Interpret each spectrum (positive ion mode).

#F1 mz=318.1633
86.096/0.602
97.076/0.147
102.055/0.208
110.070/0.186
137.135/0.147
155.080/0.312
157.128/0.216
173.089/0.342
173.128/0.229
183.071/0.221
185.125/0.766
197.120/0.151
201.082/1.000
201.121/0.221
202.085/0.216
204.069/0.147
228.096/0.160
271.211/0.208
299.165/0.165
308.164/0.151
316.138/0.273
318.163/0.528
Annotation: Composition C13H24N3O6+; not identified further. A better scan would help confirm this. Elutes at 87 s.

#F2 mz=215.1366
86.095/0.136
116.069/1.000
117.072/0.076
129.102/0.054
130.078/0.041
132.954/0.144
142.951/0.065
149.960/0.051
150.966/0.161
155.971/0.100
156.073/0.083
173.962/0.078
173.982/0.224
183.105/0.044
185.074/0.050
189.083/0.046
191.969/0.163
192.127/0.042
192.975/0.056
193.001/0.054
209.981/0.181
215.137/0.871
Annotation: Likely formula C10H18N2O3 ([M+H]+, ion C10H19N2O3+). A better scan would help confirm this. Estimated probability 0.77. Elutes at 91 s.
Annotated peaks: 86.095 = C5H12N+ | 116.069 = C5H10NO2+ loss of C5H9NO | 129.102 = C6H13N2O+ loss of C4H6O2 | 215.137 = precursor

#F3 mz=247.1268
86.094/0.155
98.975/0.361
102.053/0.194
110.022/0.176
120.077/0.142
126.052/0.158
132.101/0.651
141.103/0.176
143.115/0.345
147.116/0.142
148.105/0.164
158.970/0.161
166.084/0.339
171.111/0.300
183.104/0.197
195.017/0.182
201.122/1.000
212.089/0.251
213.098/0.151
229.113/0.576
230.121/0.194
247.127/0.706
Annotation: Composition C10H19N2O5+; not identified further. A better scan would help confirm this. Elutes at 86 s.

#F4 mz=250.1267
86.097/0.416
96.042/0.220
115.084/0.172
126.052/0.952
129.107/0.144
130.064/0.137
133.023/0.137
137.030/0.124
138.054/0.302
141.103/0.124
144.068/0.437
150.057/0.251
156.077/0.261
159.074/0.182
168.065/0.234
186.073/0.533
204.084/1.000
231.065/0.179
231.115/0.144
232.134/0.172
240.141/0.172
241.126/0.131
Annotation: Mass differences fit C2H6O to 204.084. By mass alone: 141.103 C7H13N2O+, 86.097 C5H12N+. No confident formula. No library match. Elutes at 92 s.

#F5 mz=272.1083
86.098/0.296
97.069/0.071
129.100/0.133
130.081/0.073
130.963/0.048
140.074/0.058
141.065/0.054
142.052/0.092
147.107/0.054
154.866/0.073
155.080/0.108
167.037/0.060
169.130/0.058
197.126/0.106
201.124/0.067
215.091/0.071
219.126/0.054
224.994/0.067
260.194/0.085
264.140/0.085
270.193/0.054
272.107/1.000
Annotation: Ion formula probably C10H19NNaO6+. This ion alone may not settle the call. Elutes at 86 s.

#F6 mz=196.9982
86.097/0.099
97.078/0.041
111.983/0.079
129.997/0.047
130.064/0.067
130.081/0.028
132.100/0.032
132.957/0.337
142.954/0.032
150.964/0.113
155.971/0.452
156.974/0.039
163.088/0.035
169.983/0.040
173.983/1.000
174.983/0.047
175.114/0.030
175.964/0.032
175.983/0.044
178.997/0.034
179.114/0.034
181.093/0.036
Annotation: Likely inorganic or metal-containing ion. A better scan would help confirm this. Estimated probability 0.71. Elutes at 82 s.

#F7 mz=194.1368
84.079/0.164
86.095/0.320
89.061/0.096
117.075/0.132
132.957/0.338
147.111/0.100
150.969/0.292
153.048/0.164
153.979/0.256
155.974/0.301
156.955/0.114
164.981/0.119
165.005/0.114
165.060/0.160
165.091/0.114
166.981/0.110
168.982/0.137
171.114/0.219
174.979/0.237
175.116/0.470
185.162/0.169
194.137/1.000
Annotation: By mass alone: 86.095 C5H12N+. No confident formula. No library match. Elutes at 81 s.

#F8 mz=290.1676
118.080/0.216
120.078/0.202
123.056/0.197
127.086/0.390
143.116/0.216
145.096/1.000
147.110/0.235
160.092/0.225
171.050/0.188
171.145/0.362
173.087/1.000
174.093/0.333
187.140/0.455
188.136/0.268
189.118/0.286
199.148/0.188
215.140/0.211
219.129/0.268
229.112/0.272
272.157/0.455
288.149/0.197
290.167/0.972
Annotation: Mass differences fit H2O to 272.157. By mass alone: 145.096 C6H13N2O2+. No confident formula. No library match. Elutes at 91 s.

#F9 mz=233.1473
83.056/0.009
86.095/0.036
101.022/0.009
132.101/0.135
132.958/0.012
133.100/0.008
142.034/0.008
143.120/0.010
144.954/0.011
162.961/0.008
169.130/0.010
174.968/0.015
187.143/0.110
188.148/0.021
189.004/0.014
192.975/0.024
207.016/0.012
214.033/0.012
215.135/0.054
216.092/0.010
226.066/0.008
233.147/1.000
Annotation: Likely formula C10H20N2O4 ([M+H]+, ion C10H21N2O4+). Class: Carboxylic acids and derivatives. A better scan would help confirm this. Estimated probability 0.80. Elutes at 82 s.
Possible structures for C10H20N2O4 [M+H]+ (probability): 2-[(3-amino-2-hydroxybutanoyl)amino]-4-methylpentanoic acid, CC(C)CC(NC(=O)C(O)C(C)N)C(=O)O 13% | Threonylleucine, CC(C)CC(NC(=O)C(N)C(C)O)C(=O)O 13% | Thr-Ile, CCC(C)C(NC(=O)C(N)C(C)O)C(=O)O 3% | something else 71%
Annotated peaks: 86.095 = C5H12N+ | 101.022 = C4H5O3+ | 132.101 = C6H14NO2+ | 187.143 = C9H19N2O2+ loss of CH2O2 | 233.147 = precursor

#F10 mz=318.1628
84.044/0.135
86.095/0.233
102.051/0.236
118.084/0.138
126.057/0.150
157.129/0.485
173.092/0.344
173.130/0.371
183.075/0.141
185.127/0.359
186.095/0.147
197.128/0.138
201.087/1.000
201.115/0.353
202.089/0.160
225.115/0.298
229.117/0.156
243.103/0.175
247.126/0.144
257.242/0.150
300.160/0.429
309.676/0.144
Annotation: By mass alone: 126.057 C6H8NO2+, 86.095 C5H12N+. No confident formula. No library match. Elutes at 89 s.

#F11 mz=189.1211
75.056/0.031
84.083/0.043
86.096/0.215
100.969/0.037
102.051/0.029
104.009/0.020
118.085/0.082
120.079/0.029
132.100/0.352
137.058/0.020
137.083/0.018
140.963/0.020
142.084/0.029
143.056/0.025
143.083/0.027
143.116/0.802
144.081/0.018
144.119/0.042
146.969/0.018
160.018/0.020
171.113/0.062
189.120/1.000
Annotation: Mass differences fit CH2O2 to 143.116. By mass alone: 118.085 C5H12NO2+, 86.096 C5H12N+. No confident formula. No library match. Elutes at 86 s.

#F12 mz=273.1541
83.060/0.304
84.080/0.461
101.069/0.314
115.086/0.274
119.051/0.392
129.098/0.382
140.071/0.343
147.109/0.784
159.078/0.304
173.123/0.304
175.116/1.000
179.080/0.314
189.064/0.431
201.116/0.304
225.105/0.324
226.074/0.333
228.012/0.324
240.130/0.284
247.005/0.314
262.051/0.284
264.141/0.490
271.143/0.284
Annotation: By mass alone: 115.086 C5H11N2O+, 84.080 C5H10N+. No confident formula. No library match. Elutes at 86 s.

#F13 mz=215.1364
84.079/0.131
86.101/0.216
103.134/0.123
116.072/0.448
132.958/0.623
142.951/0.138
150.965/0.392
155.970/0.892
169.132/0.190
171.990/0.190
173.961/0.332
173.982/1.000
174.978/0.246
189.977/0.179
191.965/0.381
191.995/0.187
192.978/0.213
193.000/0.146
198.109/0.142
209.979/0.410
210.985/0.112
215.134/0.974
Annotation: Mass differences fit NH3 to 198.109, CH2O2 to 169.132. By mass alone: 84.079 C5H10N+. No confident formula. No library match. Elutes at 84 s.

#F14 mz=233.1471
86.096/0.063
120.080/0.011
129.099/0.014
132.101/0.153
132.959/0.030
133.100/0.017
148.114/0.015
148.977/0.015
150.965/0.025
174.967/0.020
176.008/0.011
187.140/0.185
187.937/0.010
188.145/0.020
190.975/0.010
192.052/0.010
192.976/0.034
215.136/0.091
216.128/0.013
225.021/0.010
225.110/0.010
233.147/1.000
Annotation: Composition C10H21N2O4+; not identified further. A better scan would help confirm this. Elutes at 81 s.

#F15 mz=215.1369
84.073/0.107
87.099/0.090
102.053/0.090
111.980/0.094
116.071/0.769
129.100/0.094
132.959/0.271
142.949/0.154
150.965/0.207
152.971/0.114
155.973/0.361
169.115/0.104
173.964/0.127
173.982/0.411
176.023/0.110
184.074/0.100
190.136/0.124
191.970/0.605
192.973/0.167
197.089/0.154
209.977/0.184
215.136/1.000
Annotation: By mass alone: 102.053 C4H8NO2+. No confident formula. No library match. Elutes at 85 s.

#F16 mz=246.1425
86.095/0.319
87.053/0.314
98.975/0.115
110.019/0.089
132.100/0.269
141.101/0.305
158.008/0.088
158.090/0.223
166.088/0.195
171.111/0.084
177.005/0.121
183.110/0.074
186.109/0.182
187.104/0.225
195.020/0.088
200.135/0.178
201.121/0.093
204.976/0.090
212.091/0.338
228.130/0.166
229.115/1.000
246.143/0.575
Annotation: Ion formula probably C10H20N3O4+. Elutes at 82 s.

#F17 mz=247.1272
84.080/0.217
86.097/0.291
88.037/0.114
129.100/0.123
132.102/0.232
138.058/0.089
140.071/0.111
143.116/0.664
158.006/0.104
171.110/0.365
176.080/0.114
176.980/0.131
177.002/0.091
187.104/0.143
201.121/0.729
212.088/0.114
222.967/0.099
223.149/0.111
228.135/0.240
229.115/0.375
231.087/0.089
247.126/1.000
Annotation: Ion formula probably C10H19N2O5+. Elutes at 87 s.

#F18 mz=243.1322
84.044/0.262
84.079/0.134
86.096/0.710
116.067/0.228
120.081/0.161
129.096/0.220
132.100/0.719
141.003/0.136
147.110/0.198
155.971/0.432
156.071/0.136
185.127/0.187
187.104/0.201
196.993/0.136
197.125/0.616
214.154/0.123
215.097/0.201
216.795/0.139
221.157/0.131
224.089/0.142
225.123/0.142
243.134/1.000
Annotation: Composition C11H19N2O4+; not identified further. A better scan would help confirm this. Elutes at 88 s.

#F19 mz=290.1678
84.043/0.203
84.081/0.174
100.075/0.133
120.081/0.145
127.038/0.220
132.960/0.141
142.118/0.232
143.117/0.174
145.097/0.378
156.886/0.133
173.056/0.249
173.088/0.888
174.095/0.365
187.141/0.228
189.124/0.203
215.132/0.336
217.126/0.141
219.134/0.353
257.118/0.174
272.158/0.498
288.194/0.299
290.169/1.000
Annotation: Ion formula probably C12H24N3O5+. A better scan would help confirm this. Elutes at 89 s.

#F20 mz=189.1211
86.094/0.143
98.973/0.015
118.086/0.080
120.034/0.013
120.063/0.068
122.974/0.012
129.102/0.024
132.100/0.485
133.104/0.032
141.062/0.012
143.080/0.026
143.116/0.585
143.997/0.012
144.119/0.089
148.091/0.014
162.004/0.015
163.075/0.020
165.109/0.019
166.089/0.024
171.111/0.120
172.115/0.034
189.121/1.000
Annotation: Mass differences fit H2O to 171.111, CH2O2 to 143.116. By mass alone: 118.086 C5H12NO2+. No confident formula. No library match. Elutes at 87 s.

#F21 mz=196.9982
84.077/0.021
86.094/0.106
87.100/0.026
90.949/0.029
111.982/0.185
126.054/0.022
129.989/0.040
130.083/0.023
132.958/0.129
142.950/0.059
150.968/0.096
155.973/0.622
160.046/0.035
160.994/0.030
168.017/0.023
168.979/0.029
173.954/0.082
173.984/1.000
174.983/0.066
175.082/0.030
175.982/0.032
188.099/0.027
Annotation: Likely inorganic or metal-containing ion. Estimated probability 0.80. Elutes at 81 s.

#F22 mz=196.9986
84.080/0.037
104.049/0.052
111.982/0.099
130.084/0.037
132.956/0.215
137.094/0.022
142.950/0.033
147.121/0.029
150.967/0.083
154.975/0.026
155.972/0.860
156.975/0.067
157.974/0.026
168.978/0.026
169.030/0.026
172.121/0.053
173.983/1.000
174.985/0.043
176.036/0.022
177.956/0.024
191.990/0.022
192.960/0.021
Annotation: Likely inorganic or metal-containing ion. Estimated probability 0.80. Elutes at 83 s.

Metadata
Organism: Mus musculus
MS platform: maXis
Preparation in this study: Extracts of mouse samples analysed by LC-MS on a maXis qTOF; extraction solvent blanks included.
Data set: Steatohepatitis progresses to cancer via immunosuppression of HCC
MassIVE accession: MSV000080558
